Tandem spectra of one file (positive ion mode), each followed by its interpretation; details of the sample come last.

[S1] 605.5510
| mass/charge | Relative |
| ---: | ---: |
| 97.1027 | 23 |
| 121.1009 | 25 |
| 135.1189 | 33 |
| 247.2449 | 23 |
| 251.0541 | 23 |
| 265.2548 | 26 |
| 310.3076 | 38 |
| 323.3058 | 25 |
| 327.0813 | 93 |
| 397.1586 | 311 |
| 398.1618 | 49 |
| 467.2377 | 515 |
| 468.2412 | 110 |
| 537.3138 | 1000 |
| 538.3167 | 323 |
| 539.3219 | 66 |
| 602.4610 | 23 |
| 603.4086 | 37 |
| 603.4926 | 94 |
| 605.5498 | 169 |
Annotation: Tentative composition C39H73O4+. This scan alone may not settle the call. Some main peaks are unassigned, so the spectrum may be mixed. tR 11.2 min.

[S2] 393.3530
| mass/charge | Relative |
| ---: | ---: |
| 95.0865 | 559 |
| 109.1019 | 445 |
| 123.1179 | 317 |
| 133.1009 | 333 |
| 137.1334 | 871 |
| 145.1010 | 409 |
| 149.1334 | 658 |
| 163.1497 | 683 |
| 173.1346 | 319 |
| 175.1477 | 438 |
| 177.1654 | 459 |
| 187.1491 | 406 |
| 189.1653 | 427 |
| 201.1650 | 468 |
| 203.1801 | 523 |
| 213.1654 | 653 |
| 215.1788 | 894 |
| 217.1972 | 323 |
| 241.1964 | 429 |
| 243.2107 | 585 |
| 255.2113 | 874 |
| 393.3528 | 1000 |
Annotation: Tentative composition C29H45+. (p = 0.59). tR 8.7 min.
Peaks:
  95.0865: C7H11+
  109.1019: C8H13+
  123.1179: C9H15+
  133.1009: C10H13+
  137.1334: C10H17+
  145.1010: C11H13+
  149.1334: C11H17+
  163.1497: C12H19+
  175.1477: C13H19+
  177.1654: C13H21+
  187.1491: C14H19+
  189.1653: C14H21+
  201.1650: C15H21+
  203.1801: C15H23+
  213.1654: C16H21+
  215.1788: C16H23+
  217.1972: C16H25+
  241.1964: C18H25+
  243.2107: C18H27+
  255.2113: C19H27+
  393.3528: precursor

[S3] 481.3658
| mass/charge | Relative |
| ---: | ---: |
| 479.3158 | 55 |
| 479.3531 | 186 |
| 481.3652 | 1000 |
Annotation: Composition C30H50NaO3+; not identified further. Another ion of the same compound would help confirm this. tR 7.9 min.

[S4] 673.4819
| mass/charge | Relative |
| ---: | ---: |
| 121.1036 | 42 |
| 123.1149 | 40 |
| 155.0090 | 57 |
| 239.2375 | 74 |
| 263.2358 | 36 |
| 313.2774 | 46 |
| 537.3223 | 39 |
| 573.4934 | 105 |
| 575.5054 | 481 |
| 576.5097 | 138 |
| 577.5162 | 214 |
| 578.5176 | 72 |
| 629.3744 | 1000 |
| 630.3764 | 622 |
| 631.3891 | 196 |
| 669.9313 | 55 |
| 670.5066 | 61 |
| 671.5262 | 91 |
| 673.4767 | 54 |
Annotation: Composition C37H70O8P+; not identified further. Some main peaks are unassigned, so the spectrum may be mixed. tR 11.3 min.

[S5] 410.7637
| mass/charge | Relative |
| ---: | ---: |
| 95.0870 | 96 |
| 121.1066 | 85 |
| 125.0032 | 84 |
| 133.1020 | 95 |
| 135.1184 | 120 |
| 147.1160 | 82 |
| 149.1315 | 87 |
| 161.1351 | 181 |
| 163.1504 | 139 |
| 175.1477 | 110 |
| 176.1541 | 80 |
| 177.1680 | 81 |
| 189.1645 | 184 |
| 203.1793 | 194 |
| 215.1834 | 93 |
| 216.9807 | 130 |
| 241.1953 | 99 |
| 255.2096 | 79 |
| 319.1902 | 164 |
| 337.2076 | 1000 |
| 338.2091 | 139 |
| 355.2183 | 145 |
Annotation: Fragments with one fitting formula: 135.1184 C10H15+, 133.1020 C10H13+, 95.0870 C7H11+. No formula scored well. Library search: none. tR 8.9 min.

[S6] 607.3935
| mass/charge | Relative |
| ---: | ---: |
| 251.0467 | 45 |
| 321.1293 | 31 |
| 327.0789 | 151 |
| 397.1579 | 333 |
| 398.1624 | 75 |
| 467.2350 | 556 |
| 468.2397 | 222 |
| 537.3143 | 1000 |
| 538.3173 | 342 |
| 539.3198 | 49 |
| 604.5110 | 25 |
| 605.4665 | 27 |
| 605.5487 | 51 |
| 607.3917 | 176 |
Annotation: C38H56O4P+; most likely C38H55O4P as [M+H]+. No structure assigned. Likely class: Organic phosphoric acids and derivatives. (p = 0.85). tR 11.3 min.
Peaks:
  251.0467: C12H12O4P+
  327.0789: C18H16O4P+
  397.1579: C23H26O4P+
  467.2350: C28H36O4P+
  537.3143: C33H46O4P+ loss of C5H10
  607.3917: precursor
Possible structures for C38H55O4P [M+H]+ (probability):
  CCC(C)(C)c1ccc(OP(=O)(Oc2ccccc2)Oc2ccc(C(C)(C)CC)cc2C(C)(C)CC)c(C(C)(C)CC)c1 (in silico) 0.10
  CCC(C)(C)c1ccc(OP(=O)(Oc2ccc(C(C)(C)CC)cc2)Oc2ccc(C(C)(C)CC)cc2C(C)(C)CC)cc1 (in silico) 0.06
  other 0.84

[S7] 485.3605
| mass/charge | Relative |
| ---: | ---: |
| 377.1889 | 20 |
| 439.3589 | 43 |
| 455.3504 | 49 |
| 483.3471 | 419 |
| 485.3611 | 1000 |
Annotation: Tentative composition C29H50NaO4+. Another ion of the same compound would help confirm this. tR 9.9 min.

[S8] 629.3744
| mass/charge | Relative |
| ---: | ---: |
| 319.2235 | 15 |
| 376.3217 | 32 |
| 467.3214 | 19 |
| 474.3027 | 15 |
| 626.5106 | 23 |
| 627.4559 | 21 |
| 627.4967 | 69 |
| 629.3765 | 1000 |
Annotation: Composition C38H55NaO4P+; not identified further. Another ion of the same compound would help confirm this. tR 11.3 min.

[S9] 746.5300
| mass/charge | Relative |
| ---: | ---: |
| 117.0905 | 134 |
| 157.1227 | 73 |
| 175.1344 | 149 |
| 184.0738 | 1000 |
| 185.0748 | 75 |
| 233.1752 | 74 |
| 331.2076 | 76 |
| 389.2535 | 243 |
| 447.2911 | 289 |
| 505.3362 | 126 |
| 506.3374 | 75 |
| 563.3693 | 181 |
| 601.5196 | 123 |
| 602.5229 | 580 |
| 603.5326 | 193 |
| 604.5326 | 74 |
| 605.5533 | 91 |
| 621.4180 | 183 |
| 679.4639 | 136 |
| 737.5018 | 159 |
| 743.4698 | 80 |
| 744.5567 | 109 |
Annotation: Candidate ion formulas, none certain: C40H77NO9P+ (score 0.10, explains 85%). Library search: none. tR 9.9 min.

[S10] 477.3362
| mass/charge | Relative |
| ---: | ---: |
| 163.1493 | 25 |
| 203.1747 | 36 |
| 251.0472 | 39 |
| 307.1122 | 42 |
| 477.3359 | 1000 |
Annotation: Tentative composition C30H46NaO3+. Another ion of the same compound would help confirm this. tR 8.2 min.

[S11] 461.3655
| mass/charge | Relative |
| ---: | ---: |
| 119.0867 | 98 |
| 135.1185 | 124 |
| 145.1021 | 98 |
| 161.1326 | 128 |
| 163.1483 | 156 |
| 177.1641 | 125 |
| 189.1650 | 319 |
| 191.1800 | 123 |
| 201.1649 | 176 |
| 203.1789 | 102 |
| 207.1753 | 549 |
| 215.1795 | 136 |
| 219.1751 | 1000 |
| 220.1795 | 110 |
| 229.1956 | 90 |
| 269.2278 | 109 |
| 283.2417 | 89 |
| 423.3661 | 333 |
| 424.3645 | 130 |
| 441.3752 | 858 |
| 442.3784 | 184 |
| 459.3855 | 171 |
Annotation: Fragments with one fitting formula: 163.1483 C12H19+, 145.1021 C11H13+, 135.1185 C10H15+, 119.0867 C9H11+. No formula scored well. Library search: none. tR 7.9 min.

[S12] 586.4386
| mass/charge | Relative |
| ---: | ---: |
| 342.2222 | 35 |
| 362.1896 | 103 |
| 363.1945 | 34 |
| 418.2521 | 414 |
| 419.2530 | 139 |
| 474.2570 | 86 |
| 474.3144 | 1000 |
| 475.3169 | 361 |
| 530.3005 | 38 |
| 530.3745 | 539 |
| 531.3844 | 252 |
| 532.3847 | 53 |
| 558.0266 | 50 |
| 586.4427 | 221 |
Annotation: C36H61NO3P+; most likely C36H60NO3P as [M+H]+. No structure assigned. Likely class: Benzene and substituted derivatives. (p = 0.81). tR 11.3 min.
Peaks:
  362.1896: C20H29NO3P+
  418.2521: C24H37NO3P+
  474.3144: C28H45NO3P+
  530.3745: C32H53NO3P+ loss of C4H8
  531.3844: C32H54NO3P+•
  586.4427: precursor
Possible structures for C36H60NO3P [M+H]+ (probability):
  CCCCN(CCCC)P(=O)(Oc1ccc(C(C)(C)C)cc1C(C)(C)C)Oc1ccc(C(C)(C)C)cc1C(C)(C)C (in silico) 0.11
  CC(C)(C)c1cc(C(C)(C)C)c(OP(N)(=O)Oc2c(C(C)(C)C)cc(C(C)(C)C)cc2C(C)(C)C)c(C(C)(C)C)c1 (in silico) 0.03
  other 0.86

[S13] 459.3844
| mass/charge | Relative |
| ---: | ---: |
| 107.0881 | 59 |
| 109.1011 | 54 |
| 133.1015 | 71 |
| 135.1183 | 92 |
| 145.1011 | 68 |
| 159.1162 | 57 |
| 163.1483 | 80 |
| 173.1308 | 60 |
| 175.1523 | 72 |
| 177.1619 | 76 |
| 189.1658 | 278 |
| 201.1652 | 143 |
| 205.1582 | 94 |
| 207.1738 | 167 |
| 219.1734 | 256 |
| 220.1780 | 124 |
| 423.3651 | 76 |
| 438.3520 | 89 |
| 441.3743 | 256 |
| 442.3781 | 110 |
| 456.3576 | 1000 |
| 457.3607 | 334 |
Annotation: C30H51O3+; most likely C30H50O3 as [M+H]+. No structure assigned. tR 7.9 min.

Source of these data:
Source given for the study: food metagenome
MS platform: maXis
Study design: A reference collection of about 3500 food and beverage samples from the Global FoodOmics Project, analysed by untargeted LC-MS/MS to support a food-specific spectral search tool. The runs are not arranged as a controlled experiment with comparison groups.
Preparation in this study: Ethanol extraction of food and beverage samples; C18 reversed-phase UHPLC; Bruker maXis Impact Q-TOF; positive polarity LC-MS/MS with ramped collision energies.
Sample: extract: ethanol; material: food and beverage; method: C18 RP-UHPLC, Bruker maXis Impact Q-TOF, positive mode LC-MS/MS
Study: Global Foodomics dataset 3500
